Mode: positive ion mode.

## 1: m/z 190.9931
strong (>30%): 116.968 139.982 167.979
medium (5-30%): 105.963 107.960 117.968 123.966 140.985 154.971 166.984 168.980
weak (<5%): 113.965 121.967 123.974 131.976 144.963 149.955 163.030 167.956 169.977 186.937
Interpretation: Reads as inorganic or metal-containing ion. Confidence 0.80. Eluted at 11.3 min.

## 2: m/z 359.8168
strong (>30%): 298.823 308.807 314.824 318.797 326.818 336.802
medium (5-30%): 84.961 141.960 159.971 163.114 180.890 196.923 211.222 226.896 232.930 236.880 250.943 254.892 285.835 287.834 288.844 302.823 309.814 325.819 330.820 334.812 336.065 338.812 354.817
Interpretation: Reads as inorganic or metal-containing ion. Confidence 0.80. Eluted at 11.3 min.

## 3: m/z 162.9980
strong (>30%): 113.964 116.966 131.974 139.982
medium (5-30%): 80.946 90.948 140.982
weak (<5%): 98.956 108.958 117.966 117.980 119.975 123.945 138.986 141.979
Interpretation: Reads as inorganic or metal-containing ion. Confidence 0.80. Eluted at 11.3 min.

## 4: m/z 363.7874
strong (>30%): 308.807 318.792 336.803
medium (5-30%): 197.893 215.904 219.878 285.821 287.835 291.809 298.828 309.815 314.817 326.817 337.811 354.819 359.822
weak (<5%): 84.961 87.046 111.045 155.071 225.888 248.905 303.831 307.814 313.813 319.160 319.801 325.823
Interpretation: Reads as inorganic or metal-containing ion. Confidence 0.80. Eluted at 11.2 min.

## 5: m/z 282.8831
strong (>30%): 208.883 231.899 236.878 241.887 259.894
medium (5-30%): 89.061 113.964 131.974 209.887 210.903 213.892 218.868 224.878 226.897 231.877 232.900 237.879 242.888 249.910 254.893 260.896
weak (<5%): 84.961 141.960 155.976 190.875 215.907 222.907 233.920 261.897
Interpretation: Reads as inorganic or metal-containing ion. Confidence 0.80. Eluted at 11.2 min.

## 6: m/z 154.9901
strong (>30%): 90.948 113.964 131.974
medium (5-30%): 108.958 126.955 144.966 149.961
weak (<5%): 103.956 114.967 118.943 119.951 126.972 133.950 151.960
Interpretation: Reads as inorganic or metal-containing ion. Confidence 0.80. Eluted at 11.4 min.

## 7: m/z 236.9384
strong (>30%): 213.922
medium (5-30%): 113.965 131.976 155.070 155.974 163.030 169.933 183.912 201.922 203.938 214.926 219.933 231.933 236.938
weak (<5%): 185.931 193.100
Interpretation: Reads as inorganic or metal-containing ion. Confidence 0.80. Eluted at 11.3 min.

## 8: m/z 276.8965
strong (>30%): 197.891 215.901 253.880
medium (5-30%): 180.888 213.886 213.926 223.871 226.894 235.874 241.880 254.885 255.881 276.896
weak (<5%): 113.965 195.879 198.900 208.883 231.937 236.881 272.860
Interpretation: Reads as inorganic or metal-containing ion. Confidence 0.80. Eluted at 11.3 min.

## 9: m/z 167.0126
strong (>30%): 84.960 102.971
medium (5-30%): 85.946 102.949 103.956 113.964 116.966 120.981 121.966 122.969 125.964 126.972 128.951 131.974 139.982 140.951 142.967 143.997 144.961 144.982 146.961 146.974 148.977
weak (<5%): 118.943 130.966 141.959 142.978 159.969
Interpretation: Reads as inorganic or metal-containing ion. A better scan would help confirm this. Confidence 0.78. Eluted at 11.4 min.

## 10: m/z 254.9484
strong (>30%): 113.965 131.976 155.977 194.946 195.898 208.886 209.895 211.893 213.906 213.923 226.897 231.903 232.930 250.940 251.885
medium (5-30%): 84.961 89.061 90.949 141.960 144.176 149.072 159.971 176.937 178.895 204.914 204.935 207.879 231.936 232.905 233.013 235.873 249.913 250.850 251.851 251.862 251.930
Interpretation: Reads as inorganic or metal-containing ion. Confidence 0.80. Eluted at 11.3 min.

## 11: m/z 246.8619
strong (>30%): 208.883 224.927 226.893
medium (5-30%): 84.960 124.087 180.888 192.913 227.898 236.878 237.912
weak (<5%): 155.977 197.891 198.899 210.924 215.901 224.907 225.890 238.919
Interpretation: Reads as inorganic or metal-containing ion. Confidence 0.80. Eluted at 11.2 min.

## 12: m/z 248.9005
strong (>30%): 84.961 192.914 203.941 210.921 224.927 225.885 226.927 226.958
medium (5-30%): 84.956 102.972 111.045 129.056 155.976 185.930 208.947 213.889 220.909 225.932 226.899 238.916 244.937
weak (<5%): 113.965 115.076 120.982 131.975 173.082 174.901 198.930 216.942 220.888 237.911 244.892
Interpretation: Reads as inorganic or metal-containing ion. Confidence 0.80. Eluted at 11.3 min.

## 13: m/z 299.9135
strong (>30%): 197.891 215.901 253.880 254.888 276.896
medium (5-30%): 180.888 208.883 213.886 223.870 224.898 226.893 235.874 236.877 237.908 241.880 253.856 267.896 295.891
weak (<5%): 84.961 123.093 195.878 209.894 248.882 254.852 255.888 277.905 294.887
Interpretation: Reads as inorganic or metal-containing ion. Confidence 0.80. Eluted at 11.2 min.

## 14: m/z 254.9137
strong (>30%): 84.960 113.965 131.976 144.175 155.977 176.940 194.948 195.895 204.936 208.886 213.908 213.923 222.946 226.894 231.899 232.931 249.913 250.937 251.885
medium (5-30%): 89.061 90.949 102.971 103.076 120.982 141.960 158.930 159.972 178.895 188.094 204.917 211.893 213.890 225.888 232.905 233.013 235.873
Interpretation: Reads as inorganic or metal-containing ion. Confidence 0.80. Eluted at 11.2 min.

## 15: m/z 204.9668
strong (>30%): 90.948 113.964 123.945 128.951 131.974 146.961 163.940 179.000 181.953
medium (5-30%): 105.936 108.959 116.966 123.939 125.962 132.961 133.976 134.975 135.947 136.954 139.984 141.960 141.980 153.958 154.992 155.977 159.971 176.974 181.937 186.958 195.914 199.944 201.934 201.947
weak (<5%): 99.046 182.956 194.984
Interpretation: Reads as inorganic or metal-containing ion. Confidence 0.80. Eluted at 11.4 min.

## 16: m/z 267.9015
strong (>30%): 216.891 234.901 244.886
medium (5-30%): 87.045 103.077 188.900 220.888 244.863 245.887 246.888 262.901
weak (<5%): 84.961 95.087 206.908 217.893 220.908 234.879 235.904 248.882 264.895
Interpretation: Reads as inorganic or metal-containing ion. Confidence 0.80. Eluted at 11.4 min.

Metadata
Sample origin: Homo sapiens
Instrument: Q Exactive
Preparation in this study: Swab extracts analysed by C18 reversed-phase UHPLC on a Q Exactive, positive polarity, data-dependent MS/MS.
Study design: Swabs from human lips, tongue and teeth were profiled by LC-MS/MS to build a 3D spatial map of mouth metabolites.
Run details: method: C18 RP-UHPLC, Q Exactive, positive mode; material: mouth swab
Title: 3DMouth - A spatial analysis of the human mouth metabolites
